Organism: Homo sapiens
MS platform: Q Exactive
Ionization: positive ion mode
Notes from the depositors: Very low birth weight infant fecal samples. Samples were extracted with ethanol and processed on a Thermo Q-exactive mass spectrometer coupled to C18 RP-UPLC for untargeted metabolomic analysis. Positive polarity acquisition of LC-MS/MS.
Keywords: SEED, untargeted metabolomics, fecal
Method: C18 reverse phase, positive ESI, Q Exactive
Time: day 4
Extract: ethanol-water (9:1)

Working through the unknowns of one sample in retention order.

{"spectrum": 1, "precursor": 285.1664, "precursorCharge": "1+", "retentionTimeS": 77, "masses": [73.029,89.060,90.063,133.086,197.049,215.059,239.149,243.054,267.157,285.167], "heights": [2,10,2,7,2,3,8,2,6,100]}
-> Neutral losses: H2O to 267.157. Formula candidates: C10H25N2O7+ (60% of fragment height). The first would be C10H24N2O7 as [M+H]+. Under C10H25N2O7+: main product ions: 133.086 C6H13O3+, 89.060 C4H9O2+. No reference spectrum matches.

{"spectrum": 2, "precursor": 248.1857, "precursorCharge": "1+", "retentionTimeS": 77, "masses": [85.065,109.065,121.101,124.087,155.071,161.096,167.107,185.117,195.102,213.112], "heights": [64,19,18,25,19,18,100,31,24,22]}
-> Fragments: 185.117 C10H17O3+, 167.107 C10H15O2+, 85.065 C5H9O+. Ion C12H26NO4+, likely [M+NH4]+ of C12H22O4; structure open.

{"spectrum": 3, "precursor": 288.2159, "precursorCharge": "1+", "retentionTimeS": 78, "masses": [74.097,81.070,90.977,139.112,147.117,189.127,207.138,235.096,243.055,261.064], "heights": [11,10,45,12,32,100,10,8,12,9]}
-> Ion formula probably C15H30NO4+. A better scan would help confirm this.

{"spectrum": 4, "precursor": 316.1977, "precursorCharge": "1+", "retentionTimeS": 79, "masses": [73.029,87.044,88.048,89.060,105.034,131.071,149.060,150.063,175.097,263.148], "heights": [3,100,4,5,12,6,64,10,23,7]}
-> Fragments with one fitting formula: 87.044 C4H7O2+. No confident formula. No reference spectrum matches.

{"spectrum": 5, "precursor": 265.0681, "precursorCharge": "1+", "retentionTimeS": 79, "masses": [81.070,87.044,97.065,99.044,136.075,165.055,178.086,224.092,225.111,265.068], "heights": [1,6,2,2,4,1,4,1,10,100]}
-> Ion formula probably C11H14NaO6+. A better scan would help confirm this.

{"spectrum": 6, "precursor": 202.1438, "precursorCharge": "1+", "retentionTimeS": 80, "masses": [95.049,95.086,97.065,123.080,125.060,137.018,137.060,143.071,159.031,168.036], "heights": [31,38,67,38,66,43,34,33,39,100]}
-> Neutral losses: C3H9N to 143.071. Assigned ions: 143.071 C7H11O3+, 125.060 C7H9O2+, 123.080 C8H11O+, 97.065 C6H9O+, 95.086 C7H11+, 95.049 C6H7O+. Ion C10H20NO3+, likely [M+NH4]+ of C10H16O3; structure open.

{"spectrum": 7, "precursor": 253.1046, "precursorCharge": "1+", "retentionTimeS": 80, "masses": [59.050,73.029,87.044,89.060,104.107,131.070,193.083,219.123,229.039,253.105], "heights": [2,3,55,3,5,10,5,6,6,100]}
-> Peaks explained: 131.070 C6H11O3+, 87.044 C4H7O2+. Ion C11H18NaO5+, likely [M+Na]+ of C11H18O5; structure open.

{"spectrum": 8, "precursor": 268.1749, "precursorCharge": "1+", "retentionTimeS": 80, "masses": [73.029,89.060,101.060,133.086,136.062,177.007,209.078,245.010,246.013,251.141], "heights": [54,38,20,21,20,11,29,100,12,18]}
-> Ion formula C11H26NO6+; adduct and structure open. A better scan would help confirm this.

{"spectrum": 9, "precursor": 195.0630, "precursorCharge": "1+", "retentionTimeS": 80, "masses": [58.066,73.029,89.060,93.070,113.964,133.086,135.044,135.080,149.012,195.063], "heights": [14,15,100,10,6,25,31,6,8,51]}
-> Fragments: 135.044 C8H7O2+, 93.070 C7H9+, 89.060 C4H9O2+, 73.029 C3H5O2+. Ion formula probably C8H12NaO4+.

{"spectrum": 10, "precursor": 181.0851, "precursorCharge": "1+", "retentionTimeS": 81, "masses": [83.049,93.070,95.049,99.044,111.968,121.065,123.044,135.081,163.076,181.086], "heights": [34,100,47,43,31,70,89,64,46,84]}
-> Neutral losses: H2O to 163.076, CH2O2 to 135.081, C2H4O2 to 121.065. Ion formula C10H13O3+; adduct and structure open. A better scan would help confirm this.

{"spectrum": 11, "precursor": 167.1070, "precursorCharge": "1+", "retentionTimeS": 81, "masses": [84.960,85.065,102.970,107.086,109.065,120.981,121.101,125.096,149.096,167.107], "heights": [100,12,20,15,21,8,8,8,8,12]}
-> Neutral losses: C2H4O2 to 107.086. Main product ions: 121.101 C9H13+, 109.065 C7H9O+, 107.086 C8H11+, 85.065 C5H9O+. Ion C10H15O2+, likely [M+H]+ of C10H14O2; structure open. Some main peaks are unassigned, so the spectrum may be mixed.

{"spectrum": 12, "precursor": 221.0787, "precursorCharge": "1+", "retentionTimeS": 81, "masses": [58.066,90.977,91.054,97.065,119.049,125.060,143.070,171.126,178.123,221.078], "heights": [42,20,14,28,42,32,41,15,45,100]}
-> Fragments: 143.070 C7H11O3+, 125.060 C7H9O2+, 119.049 C8H7O+, 97.065 C6H9O+, 91.054 C7H7+. Ion C10H14NaO4+, likely [M+Na]+ of C10H14O4; structure open.
Possible structures for C10H14O4 [M+Na]+ (probability): Guaifenesin, COc1ccccc1OCC(O)CO, p=0.17 | none of these, p=0.83

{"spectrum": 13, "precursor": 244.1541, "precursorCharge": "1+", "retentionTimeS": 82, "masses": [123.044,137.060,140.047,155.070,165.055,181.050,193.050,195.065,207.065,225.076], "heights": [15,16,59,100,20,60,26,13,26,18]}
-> Fragment formulas: 155.070 C8H11O3+, 123.044 C7H7O2+. Ion C12H22NO4+, likely [M+NH4]+ of C12H18O4; structure open.

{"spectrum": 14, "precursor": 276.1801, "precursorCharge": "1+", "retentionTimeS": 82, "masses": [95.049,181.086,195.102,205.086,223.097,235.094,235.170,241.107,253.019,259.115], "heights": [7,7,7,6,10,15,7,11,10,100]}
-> Ion formula probably C13H26NO5+. Another ion of the same compound would help confirm this. Some main peaks are unassigned, so the spectrum may be mixed.

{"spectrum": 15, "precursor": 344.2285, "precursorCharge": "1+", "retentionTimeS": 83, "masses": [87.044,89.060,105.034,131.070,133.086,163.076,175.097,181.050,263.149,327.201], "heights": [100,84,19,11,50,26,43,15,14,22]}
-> Neutral losses: NH3 to 327.201. Main product ions: 327.201 C14H31O8+, 175.097 C8H15O4+, 163.076 C10H11O2+, 133.086 C6H13O3+, 89.060 C4H9O2+, 87.044 C4H7O2+. [M+NH4]+ of C14H30O8; best candidate, uncertain: heptaethylene glycol, OCCOCCOCCOCCOCCOCCOCCO.
Possible structures for C14H30O8 [M+NH4]+ (probability): heptaethylene glycol, OCCOCCOCCOCCOCCOCCOCCO, p=0.65 | none of these, p=0.35

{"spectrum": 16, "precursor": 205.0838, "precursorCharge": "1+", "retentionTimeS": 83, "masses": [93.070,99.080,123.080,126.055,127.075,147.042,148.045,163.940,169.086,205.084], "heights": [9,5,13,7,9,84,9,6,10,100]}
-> Peaks explained: 169.086 C9H13O3+, 147.042 C7H8NaO2+, 127.075 C7H11O2+, 123.080 C8H11O+. Ion formula probably C10H14NaO3+.
Possible structures for C10H14O3 [M+Na]+ (probability): 2,2,6-trimethyl-7,7a-dihydro-3aH-1,3-benzodioxol-4-one, CC1=CC(=O)C2OC(C)(C)OC2C1, p=0.05 | 2,2-dimethyl-4,4a,8,8a-tetrahydro-1,3-benzodioxin-5-one, CC1(C)OCC2C(=O)C=CCC2O1, p=0.04 | 2,2,3a-trimethyl-4,7a-dihydro-1,3-benzodioxol-5-one, CC1(C)OC2C=CC(=O)CC2(C)O1, p=0.03 | none of these, p=0.88

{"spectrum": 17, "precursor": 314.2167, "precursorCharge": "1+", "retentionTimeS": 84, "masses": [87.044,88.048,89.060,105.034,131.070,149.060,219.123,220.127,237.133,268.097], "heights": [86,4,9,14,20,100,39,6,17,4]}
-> Ion formula probably C13H32NO7+. Another ion of the same compound would help confirm this.

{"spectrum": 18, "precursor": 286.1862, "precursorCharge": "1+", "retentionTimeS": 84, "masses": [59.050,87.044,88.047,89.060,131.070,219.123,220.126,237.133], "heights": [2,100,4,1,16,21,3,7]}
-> Peaks explained: 237.133 C10H21O6+, 219.123 C10H19O5+, 131.070 C6H11O3+, 87.044 C4H7O2+. Ion C11H28NO7+, likely [M+NH4]+ of C11H24O7; structure open.
Possible structures for C11H24O7 [M+NH4]+ (probability): COC(O)COCCOCCOCCOCCO, p=0.15 | none of these, p=0.85

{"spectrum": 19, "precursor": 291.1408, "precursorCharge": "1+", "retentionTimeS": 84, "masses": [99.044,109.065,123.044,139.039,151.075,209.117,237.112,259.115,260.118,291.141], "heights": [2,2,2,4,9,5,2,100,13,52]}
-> Neutral losses: CH4O to 259.115. Ion formula probably C11H24NaO7+. Another ion of the same compound would help confirm this.

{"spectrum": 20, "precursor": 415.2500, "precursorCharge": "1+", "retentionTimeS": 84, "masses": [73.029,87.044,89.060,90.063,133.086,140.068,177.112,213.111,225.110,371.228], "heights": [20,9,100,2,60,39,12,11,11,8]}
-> Fragments with one fitting formula: 89.060 C4H9O2+, 87.044 C4H7O2+, 73.029 C3H5O2+. No confident formula. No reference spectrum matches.

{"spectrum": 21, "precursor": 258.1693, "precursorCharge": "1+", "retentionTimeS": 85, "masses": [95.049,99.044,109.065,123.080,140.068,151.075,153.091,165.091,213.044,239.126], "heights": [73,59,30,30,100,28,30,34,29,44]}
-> Ion formula probably C13H24NO4+. A better scan would help confirm this.

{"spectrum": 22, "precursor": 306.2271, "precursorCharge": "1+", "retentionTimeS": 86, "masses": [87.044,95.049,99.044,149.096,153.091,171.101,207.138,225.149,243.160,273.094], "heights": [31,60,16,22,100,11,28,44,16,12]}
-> Ion formula probably C15H32NO5+.

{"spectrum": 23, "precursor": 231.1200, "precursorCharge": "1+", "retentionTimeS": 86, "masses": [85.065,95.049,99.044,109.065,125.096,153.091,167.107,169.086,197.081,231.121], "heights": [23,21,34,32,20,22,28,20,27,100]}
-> Tentatively COCCOCCOCCOCCO or a related isomer (C9H20O5, [M+Na]+). Another ion of the same compound would help confirm this.

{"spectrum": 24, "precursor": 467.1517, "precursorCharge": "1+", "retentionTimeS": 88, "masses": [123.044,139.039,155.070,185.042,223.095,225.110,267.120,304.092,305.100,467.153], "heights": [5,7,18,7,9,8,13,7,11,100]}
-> Neutral losses: C6H10O5 to 305.100. Ion formula probably C20H28NaO11+. A better scan would help confirm this.
Possible structures for C20H28O11 [M+Na]+ (probability): C=CC1C(OC2OC(CO)C(O)C(O)C2O)OC=C(C(=O)OC)C1C=CCC(=O)OC, p=0.10 | none of these, p=0.90

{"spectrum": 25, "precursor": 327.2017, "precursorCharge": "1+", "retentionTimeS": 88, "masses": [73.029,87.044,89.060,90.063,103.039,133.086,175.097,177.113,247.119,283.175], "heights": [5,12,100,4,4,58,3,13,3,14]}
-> Fragment formulas: 283.175 C12H27O7+, 177.113 C8H17O4+, 133.086 C6H13O3+, 89.060 C4H9O2+. [M+H]+ of C14H30O8; best candidate, uncertain: heptaethylene glycol, OCCOCCOCCOCCOCCOCCOCCO. Likely class: Organooxygen compounds.
Possible structures for C14H30O8 [M+H]+ (probability): heptaethylene glycol, OCCOCCOCCOCCOCCOCCOCCO, p=0.58 | none of these, p=0.42

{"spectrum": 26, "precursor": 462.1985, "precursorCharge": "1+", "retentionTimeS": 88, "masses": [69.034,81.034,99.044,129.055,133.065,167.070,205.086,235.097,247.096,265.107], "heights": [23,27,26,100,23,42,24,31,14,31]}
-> Fragment formulas: 167.070 C9H11O3+, 129.055 C6H9O3+. Ion C20H32NO11+, likely [M+NH4]+ of C20H28O11; structure open.

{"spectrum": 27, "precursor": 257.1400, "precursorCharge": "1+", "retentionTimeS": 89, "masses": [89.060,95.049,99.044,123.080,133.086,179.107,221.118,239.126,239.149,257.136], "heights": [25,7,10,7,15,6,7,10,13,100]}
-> Neutral losses: 2 H2O to 221.118. Fragments with one fitting formula: 89.060 C4H9O2+. No confident formula. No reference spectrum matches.

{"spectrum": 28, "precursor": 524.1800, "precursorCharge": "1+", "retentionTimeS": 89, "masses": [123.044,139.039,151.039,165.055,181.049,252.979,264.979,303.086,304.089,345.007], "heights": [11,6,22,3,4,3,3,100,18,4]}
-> Assigned ions: 303.086 C16H15O6+, 151.039 C8H7O3+, 139.039 C7H7O3+, 123.044 C7H7O2+. Ion C24H30NO12+, likely [M+NH4]+ of C24H26O12; structure open.

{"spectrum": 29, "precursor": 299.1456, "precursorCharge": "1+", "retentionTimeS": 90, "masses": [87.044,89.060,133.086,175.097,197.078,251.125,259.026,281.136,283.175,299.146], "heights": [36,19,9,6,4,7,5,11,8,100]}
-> Neutral losses: H2O to 281.136. Ion C13H24NaO6+, likely [M+Na]+ of C13H24O6; structure open. A better scan would help confirm this.

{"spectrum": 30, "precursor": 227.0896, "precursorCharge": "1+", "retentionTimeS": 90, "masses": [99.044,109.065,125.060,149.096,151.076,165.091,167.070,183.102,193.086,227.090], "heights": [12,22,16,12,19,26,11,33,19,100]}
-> Ion C9H16NaO5+, likely [M+Na]+ of C9H16O5; structure open. Another ion of the same compound would help confirm this.

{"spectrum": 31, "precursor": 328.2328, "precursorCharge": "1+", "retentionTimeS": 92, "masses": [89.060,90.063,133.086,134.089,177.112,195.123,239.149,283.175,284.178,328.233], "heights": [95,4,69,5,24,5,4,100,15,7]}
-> Neutral losses: C2H7N to 283.175. Fragment formulas: 283.175 C12H27O7+, 195.123 C8H19O5+, 177.112 C8H17O4+, 133.086 C6H13O3+, 89.060 C4H9O2+. [M+NH4]+ of C14H30O7; best candidate, uncertain: CCOCCOCCOCCOCCOCCOCCO.
Possible structures for C14H30O7 [M+NH4]+ (probability): CCOCCOCCOCCOCCOCCOCCO, p=0.63 | none of these, p=0.37

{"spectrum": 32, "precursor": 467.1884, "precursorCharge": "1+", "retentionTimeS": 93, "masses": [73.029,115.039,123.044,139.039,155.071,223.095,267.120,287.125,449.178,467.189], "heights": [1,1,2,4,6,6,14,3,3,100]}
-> Neutral losses: H2O to 449.178, C6H12O6 to 287.125. Fragments: 267.120 C12H20NaO5+, 223.095 C10H16NaO4+, 155.071 C8H11O3+, 139.039 C7H7O3+. Ion formula probably C21H32NaO10+.

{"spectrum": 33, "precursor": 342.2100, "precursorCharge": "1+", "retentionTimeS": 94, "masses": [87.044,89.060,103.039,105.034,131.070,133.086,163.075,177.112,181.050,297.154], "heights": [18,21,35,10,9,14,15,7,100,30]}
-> Neutral losses: C2H7N to 297.154. Main product ions: 297.154 C12H25O8+, 181.050 C9H9O4+, 103.039 C4H7O3+, 89.060 C4H9O2+. Ion C14H32NO8+, likely [M+NH4]+ of C14H28O8; structure open.
Possible structures for C14H28O8 [M+NH4]+ (probability): CCOC(=O)COCCOCCOCCOCCOCCO, p=0.12 | none of these, p=0.88

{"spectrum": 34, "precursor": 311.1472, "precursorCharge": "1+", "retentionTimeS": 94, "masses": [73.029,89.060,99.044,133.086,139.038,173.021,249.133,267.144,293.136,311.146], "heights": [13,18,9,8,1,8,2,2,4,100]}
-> Neutral losses: H2O to 293.136. Peaks explained: 293.136 C14H22NaO5+, 249.133 C11H21O6+, 133.086 C6H13O3+, 99.044 C5H7O2+, 89.060 C4H9O2+, 73.029 C3H5O2+. Ion C14H24NaO6+, likely [M+Na]+ of C14H24O6; structure open.
